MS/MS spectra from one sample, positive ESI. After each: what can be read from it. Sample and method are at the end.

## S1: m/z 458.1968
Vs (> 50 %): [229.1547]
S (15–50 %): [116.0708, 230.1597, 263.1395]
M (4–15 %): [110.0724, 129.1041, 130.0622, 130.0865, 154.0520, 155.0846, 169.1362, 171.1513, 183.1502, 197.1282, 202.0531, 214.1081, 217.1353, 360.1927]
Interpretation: By mass alone: 171.1513 C9H19N2O+, 129.1041 C6H13N2O+, 116.0708 C5H10NO2+. Retention time: 238 s.

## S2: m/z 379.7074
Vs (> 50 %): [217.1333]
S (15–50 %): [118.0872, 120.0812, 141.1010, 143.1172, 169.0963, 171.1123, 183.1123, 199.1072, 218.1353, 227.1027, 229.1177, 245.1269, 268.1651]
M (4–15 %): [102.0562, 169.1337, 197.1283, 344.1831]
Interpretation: By mass alone: 118.0872 C5H12NO2+, 102.0562 C4H8NO2+. Retention time: 224 s.

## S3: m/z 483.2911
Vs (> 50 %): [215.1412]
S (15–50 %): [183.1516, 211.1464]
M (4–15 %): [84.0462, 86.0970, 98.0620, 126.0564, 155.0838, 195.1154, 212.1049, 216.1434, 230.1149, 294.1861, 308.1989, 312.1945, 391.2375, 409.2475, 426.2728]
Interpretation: By mass alone: 86.0970 C5H12N+, 84.0462 C4H6NO+. Retention time: 209 s.

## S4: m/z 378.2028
Vs (> 50 %): [136.0769 [C8H10NO+]]
S (15–50 %): [116.0711 [C5H10NO2+], 235.1446 [C13H19N2O2+]]
M (4–15 %): [119.0499 [C8H7O+], 137.0795]
W (≤ 4 %): [91.0547, 110.0724, 129.1027, 169.1351, 190.1219, 197.1307, 215.1393, 233.1301, 236.1484, 245.0935]
Interpretation: [M+H]+ of C19H27N3O5; probably Tyr-Val-Pro, CC(C)C(NC(=O)C(N)Cc1ccc(O)cc1)C(=O)N1CCCC1C(=O)O or a near isomer. Likely class: Carboxylic acids and derivatives. Retention time: 142 s.
Possible structures for C19H27N3O5 [M+H]+ (probability): Tyr-Val-Pro, CC(C)C(NC(=O)C(N)Cc1ccc(O)cc1)C(=O)N1CCCC1C(=O)O 0.78; other 0.22

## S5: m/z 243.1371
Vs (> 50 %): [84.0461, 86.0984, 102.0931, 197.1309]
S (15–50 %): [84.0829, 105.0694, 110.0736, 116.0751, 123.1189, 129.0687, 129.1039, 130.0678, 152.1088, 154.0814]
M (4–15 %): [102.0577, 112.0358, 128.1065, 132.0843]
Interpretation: Neutral losses: CH2O2 to 197.1309. By mass alone: 152.1088 C9H14NO+, 102.0931 C5H12NO+, 84.0461 C4H6NO+. Retention time: 152 s.

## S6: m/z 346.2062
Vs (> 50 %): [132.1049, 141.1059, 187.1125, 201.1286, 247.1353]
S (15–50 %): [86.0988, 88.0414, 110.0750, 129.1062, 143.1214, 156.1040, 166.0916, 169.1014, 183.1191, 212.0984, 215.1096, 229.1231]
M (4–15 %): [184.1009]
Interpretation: No annotation. Retention time: 170 s.

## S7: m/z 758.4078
Vs (> 50 %): [344.1823]
S (15–50 %): [217.1342 [C13H17N2O+], 227.1035, 345.1843, 588.3022]
M (4–15 %): [199.1081 [C9H15N2O3+], 229.1183, 245.1281 [C14H17N2O2+], 247.1285, 268.1658 [C13H22N3O3+], 387.2379, 491.2492, 589.3049, 758.4073 [C37H56N7O10+ (precursor)]]
W (≤ 4 %): [228.1056, 326.1704, 415.2329, 471.2227]
Interpretation: Likely formula C37H55N7O10 ([M+H]+, ion C37H56N7O10+). Likely class: Carboxylic acids and derivatives. Retention time: 224 s.
Possible structures for C37H55N7O10 [M+H]+ (probability): CC(NC(=O)C(N)C(C)C)C(=O)N1CCCC1C(=O)NC(Cc1ccccc1)C(=O)N1CCCC1C(=O)NC(CCC(=O)O)C(=O)NC(C(=O)O)C(C)C (in silico) 0.22; other 0.78

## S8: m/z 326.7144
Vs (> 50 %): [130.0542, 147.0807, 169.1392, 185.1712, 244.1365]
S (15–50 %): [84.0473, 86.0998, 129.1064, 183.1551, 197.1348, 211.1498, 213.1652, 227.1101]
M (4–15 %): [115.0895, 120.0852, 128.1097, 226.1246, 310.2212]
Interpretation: Unknown. Retention time: 190 s.

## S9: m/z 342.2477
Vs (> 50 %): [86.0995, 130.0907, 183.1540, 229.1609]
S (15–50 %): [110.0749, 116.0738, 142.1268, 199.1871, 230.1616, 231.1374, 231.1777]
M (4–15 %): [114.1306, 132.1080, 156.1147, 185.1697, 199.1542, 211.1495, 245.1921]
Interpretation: Ion formula probably C15H36NO7+. This spectrum alone may not be enough to confirm it. Some main peaks are unassigned, so the spectrum may be mixed. Retention time: 192 s.

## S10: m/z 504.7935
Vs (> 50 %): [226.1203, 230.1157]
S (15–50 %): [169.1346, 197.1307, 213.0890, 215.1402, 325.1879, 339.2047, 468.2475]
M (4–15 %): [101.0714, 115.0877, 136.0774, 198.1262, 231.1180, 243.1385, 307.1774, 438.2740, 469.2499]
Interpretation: By mass alone: 115.0877 C5H11N2O+, 101.0714 C4H9N2O+. Retention time: 218 s.

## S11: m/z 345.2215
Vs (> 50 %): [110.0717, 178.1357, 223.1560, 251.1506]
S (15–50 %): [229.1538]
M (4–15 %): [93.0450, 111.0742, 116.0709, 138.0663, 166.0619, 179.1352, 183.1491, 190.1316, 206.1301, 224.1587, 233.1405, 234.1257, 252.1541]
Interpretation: Likely magnesium adduct ion: MgC13H34N2O5Na+. Retention time: 236 s.

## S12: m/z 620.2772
Vs (> 50 %): [217.1352, 245.1298]
S (15–50 %): [116.0716 [C5H10NO2+], 167.0822 [C8H11N2O2+], 181.0728, 183.1502 [C10H19N2O+], 185.0926 [C8H13N2O3+], 211.1455 [C11H19N2O2+], 213.1251, 215.1403 [C10H19N2O3+], 229.1568, 233.0972, 261.0911, 263.1403, 326.2075, 360.1927]
M (4–15 %): [218.1379, 237.1240 [C12H17N2O3+]]
Interpretation: Likely formula C29H41N5O8S ([M+H]+, ion C29H42N5O8S+). Likely class: Polypeptides. This scan alone may not settle the call. Retention time: 219 s.
Possible structures for C29H41N5O8S [M+H]+ (probability): CSCCC(NC(=O)C(N)CCC(=O)O)C(=O)N1CCCC1C(=O)NC(Cc1ccccc1)C(=O)N1CCCC1C(=O)O (in silico) 0.21; other 0.79

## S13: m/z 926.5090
Vs (> 50 %): [682.4011, 926.5104]
S (15–50 %): [169.1362, 197.1318 [C15H17+], 554.3401, 583.3316, 683.4034, 827.4411]
M (4–15 %): [245.1197, 342.1864, 355.1652, 373.1755, 441.2545, 455.2710, 486.2759, 526.3425, 555.3414, 654.4063]
Interpretation: Ion formula probably C45H68N9O12+. This scan alone may not settle the call. Retention time: 222 s.

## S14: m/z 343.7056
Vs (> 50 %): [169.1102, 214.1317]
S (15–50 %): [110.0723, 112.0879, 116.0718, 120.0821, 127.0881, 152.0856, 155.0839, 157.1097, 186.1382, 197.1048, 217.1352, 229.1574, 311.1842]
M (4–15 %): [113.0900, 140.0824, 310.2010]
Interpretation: By mass alone: 116.0718 C5H10NO2+. Retention time: 216 s.

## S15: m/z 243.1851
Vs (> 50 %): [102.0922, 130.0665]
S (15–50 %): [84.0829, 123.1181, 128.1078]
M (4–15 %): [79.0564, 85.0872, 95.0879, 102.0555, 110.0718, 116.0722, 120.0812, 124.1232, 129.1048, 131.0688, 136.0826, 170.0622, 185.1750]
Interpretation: By mass alone: 123.1181 C9H15+, 116.0722 C5H10NO2+. Retention time: 149 s.

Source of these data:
Source given for the study: environmental samples
Instrument: maXis
Preparation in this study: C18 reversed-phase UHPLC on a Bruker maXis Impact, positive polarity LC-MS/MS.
Setting: cave
Material: bacterial isolate
Study: Cave Bacteria Metabolic Profiling
Repository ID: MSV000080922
